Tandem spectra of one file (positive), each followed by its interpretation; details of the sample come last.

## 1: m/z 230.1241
<100.0759, 6>[C5H10NO+ loss of C3H6N4O2] <162.0498, 14> <166.0473, 2> <170.1171, 3> <188.1025, 75>[C7H14N3O3+ loss of CH2N2]
<213.0976, 37>[C8H13N4O3+ loss of NH3] <230.1239, 100>[C8H16N5O3+ precursor]
Best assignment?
Composition C8H16N5O3+; not identified further. This scan alone may not settle the call. Estimated probability 0.93. RT 0.8 min. CE 25.

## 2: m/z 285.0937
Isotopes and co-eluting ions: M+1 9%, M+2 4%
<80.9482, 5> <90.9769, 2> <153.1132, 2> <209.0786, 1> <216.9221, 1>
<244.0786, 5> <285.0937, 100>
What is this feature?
Composition C11H18NaO7+; not identified further. This ion alone may not settle the call. RT 0.9 min. CE 25.

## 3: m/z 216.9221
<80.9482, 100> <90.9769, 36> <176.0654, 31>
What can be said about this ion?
Reads as salt cluster ion (C2H2O4ClNa4+). Estimated probability 0.97. RT 0.8 min. CE 25.

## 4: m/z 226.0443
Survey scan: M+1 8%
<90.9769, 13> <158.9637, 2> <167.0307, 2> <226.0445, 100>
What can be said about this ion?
Reads as inorganic or metal-containing ion. This scan alone may not settle the call. Estimated probability 0.78. RT 0.8 min. CE 25.

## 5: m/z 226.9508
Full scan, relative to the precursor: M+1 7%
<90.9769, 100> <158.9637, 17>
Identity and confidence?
Reads as salt cluster ion (C3HO4F3Na3+). Estimated probability 0.97. RT 0.8 min. CE 25.

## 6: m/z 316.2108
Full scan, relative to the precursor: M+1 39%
<80.9482, 6> <82.9452, 4> <102.0915, 78>[C5H12NO+] <123.1167, 19>[C9H15+ loss of C7H15NO5] <128.1068, 3>[C7H14NO+ loss of C9H16O4]
<164.0291, 3> <184.1692, 3> <249.0605, 8> <316.2111, 100>[C16H30NO5+ precursor]
Best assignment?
Likely formula C16H29NO5 ([M+H]+, ion C16H30NO5+). Class: Fatty Acyls. Estimated probability 0.88. RT 0.8 min. CE 25.
Possible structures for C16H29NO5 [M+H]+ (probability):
  COC(=O)CCC(=O)OCCN1C(C)(C)CC(O)CC1(C)C 0.11
  CC1(C)CC(OC(=O)CCCC(=O)O)CC(C)(C)N1CCO (in silico) 0.03
  COC(=O)CCC(=O)OC1CC(C)(C)N(CCO)C(C)(C)C1 (in silico) 0.03
  something else 0.83

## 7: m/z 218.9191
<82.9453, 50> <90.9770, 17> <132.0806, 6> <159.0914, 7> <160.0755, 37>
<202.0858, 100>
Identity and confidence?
Unassigned. The spectrum may be mixed. RT 0.8 min. CE 25.

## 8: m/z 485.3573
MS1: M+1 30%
<102.0915, 30>[C5H12NO+] <123.1167, 2>[C9H15+] <164.0290, 3> <175.0338, 2> <176.0655, 8>
<184.1693, 7>[C11H22NO+] <194.0220, 2> <249.0605, 2> <302.1954, 10> <485.3576, 100>[C26H49N2O6+ precursor]
Identity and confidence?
Tentatively CC1(C)CC(OC(=O)CCC(=O)OC2CC(C)(C)N(CCO)C(C)(C)C2)CC(C)(C)N1CCO or a related isomer (C26H48N2O6, [M+H]+). Estimated probability 0.51. RT 0.8 min. CE 25.
Possible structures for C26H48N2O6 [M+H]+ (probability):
  CC1(C)CC(OC(=O)CCC(=O)OC2CC(C)(C)N(CCO)C(C)(C)C2)CC(C)(C)N1CCO 0.36
  CCON1C(C)(C)CC(OC(=O)CCC(=O)OC2CC(C)(C)N(OCC)C(C)(C)C2)CC1(C)C 0.07
  CC1(C)CC(C(CC(=O)O)(C(=O)O)C2CC(C)(C)N(CCO)C(C)(C)C2)CC(C)(C)N1CCO 0.04
  CC(O)N1C(C)(C)CC(OC(=O)CCC(=O)OC2CC(C)(C)N(C(C)O)C(C)(C)C2)CC1(C)C 0.03
  something else 0.50

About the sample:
Sample origin: Homo sapiens
Acquired on: ABI Sciex 6600 TripleTOF
Study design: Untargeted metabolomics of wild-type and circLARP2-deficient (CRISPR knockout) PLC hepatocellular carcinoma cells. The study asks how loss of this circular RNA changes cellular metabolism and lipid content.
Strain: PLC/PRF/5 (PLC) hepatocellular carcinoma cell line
Material: Cultured cells
Genotype: wild type
Sample: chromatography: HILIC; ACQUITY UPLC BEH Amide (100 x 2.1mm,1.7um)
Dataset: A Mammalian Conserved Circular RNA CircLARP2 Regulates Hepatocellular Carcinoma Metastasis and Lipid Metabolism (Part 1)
